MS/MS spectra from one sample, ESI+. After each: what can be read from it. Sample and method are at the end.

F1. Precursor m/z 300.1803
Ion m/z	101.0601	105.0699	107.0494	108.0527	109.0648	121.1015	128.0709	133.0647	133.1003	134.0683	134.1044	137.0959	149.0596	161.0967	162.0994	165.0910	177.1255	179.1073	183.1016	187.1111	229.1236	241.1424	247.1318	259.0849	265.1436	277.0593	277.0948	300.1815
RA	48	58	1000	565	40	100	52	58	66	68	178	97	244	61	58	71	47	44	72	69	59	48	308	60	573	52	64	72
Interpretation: By mass alone: 137.0959 C9H13O+, 128.0709 C6H10NO2+, 121.1015 C9H13+, 107.0494 C7H7O+, 105.0699 C8H9+. No formula scored well. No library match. tR 3.0 min.

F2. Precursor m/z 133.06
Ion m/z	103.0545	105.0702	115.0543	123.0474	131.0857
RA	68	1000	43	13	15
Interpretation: No formula scored well. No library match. tR 2.9 min.

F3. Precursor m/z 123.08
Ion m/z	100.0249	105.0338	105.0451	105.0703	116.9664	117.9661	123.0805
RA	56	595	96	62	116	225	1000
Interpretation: By mass alone: 105.0703 C8H9+. No formula scored well. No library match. tR 2.6 min.

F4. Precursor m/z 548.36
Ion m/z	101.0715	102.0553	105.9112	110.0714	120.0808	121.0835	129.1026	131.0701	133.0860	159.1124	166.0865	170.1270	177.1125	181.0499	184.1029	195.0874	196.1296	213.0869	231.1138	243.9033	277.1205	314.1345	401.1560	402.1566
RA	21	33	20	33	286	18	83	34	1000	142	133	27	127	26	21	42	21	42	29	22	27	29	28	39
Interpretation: By mass alone: 133.0860 C6H13O3+, 129.1026 C6H13N2O+, 120.0808 C8H10N+. No formula scored well. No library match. tR 2.5 min.

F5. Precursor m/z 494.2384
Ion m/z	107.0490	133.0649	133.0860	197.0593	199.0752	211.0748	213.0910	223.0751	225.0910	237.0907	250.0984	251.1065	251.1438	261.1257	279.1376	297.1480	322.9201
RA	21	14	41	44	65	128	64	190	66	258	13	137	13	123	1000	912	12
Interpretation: No formula scored well. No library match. tR 3.0 min.

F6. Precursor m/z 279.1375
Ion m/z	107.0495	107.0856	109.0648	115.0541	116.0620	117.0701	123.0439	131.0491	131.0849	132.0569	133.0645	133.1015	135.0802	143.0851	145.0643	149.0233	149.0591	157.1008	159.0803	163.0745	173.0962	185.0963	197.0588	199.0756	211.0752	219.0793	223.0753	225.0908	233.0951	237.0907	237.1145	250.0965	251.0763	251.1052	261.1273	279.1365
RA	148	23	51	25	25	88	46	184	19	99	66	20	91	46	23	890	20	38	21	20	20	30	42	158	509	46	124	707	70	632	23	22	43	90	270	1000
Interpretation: Likely calcium adduct ion: CaC12H28O2Cl+. Confidence 0.53. tR 2.6 min.

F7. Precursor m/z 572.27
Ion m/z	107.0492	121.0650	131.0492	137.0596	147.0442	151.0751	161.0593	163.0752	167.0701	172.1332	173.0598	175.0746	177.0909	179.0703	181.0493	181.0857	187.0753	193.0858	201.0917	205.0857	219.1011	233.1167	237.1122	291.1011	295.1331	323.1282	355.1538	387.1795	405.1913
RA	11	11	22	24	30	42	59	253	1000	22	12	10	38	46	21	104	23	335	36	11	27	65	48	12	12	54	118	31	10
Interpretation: No formula scored well. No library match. tR 2.8 min.

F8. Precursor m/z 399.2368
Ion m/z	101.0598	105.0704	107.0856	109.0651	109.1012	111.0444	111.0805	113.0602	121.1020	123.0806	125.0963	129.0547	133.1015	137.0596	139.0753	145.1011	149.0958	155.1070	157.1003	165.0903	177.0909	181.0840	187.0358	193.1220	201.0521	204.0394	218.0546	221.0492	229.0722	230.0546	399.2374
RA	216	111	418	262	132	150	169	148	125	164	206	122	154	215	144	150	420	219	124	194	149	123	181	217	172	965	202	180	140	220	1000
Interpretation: By mass alone: 155.1070 C9H15O2+, 149.0958 C10H13O+, 145.1011 C11H13+, 133.1015 C10H13+, 129.0547 C6H9O3+, 125.0963 C8H13O+, 123.0806 C8H11O+, 113.0602 C6H9O2+, 111.0805 C7H11O+, 111.0444 C6H7O2+, 109.1012 C8H13+, 109.0651 C7H9O+, 107.0856 C8H11+, 105.0704 C8H9+, 101.0598 C5H9O2+. No formula scored well. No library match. tR 3.1 min.

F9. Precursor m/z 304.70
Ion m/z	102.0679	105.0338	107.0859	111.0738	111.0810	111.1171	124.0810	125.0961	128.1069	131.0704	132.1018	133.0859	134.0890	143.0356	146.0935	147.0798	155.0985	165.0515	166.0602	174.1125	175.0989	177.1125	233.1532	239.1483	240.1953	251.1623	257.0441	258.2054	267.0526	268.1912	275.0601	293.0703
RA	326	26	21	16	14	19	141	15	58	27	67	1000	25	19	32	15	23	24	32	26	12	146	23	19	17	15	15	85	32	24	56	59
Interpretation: No formula scored well. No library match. tR 2.7 min.

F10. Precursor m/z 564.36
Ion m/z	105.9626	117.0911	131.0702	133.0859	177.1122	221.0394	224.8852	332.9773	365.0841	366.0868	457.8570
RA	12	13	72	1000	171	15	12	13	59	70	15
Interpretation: By mass alone: 133.0859 C6H13O3+, 131.0702 C6H11O3+. No formula scored well. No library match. tR 2.5 min.

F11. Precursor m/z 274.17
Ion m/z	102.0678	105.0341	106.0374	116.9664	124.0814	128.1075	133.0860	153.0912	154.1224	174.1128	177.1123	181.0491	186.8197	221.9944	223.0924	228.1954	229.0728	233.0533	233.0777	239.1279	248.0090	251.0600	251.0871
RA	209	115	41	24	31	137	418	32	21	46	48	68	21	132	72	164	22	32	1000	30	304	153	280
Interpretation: By mass alone: 128.1075 C7H14NO+. No formula scored well. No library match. tR 2.6 min.

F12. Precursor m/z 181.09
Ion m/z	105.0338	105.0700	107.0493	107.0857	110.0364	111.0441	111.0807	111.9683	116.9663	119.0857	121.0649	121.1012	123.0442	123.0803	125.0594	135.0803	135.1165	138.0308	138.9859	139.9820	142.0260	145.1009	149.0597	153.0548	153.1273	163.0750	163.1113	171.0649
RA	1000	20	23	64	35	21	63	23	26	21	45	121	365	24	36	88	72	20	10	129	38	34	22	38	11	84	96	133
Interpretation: By mass alone: 135.1165 C10H15+, 121.1012 C9H13+. No formula scored well. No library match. tR 3.0 min.

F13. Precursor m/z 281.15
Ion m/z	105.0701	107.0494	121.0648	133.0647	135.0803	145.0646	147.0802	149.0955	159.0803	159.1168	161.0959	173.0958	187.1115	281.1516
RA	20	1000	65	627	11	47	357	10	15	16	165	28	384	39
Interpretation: By mass alone: 121.0648 C8H9O+, 107.0494 C7H7O+. No formula scored well. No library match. tR 3.1 min.

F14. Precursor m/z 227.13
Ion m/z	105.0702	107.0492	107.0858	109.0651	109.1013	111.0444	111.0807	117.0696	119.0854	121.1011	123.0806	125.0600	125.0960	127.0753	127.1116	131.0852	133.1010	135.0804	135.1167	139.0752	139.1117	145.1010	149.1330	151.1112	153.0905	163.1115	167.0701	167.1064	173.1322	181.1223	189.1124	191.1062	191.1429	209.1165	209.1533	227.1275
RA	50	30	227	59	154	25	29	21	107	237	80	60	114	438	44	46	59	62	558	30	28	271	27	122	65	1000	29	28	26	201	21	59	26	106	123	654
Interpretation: By mass alone: 135.1167 C10H15+, 133.1010 C10H13+, 125.0600 C7H9O2+, 121.1011 C9H13+, 119.0854 C9H11+, 109.1013 C8H13+, 109.0651 C7H9O+, 107.0858 C8H11+. No formula scored well. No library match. tR 3.1 min.

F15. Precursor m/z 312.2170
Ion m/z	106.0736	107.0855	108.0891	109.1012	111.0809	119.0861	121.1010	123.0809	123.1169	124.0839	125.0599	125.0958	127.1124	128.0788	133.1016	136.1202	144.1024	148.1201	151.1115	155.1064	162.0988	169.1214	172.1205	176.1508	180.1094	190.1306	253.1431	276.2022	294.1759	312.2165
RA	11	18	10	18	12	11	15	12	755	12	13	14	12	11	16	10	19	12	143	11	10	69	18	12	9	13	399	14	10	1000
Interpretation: By mass alone: 123.1169 C9H15+. No formula scored well. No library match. tR 3.1 min.

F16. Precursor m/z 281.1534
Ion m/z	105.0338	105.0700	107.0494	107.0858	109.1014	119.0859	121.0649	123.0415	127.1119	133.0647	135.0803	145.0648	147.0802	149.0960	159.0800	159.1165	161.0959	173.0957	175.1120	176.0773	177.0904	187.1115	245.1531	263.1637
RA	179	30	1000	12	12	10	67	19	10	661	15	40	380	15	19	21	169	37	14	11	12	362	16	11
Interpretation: By mass alone: 121.0649 C8H9O+, 107.0494 C7H7O+. No formula scored well. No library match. tR 2.8 min.

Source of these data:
Listed for the study as a whole: Homo sapiens, Felis catus
MS platform: qExactive
Sample: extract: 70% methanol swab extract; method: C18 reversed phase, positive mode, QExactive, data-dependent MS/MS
Title: Fermentation Festival Samples GNPS
